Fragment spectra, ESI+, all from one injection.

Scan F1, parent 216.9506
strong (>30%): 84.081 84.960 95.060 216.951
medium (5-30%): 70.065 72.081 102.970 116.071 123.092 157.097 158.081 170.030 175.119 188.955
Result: Likely inorganic or metal-containing ion. A better scan would help confirm this. RT = 0.2 min

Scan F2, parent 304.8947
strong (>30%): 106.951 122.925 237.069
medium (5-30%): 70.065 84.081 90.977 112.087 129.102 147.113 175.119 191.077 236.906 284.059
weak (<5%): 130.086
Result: Likely inorganic or metal-containing ion. A better scan would help confirm this. RT = 0.2 min

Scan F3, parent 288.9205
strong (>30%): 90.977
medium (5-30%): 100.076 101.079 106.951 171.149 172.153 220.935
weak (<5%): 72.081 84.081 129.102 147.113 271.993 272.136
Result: Likely inorganic or metal-containing ion. RT = 0.2 min

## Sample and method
Species: Rattus norvegicus
Instrument: Q Exactive
Preparation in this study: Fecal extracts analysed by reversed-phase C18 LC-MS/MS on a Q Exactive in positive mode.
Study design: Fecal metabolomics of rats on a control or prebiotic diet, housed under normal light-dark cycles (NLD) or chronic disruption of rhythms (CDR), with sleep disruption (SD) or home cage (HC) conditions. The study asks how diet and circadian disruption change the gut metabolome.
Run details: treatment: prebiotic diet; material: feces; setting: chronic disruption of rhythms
Data set: ONR Primary - Rat - fecal
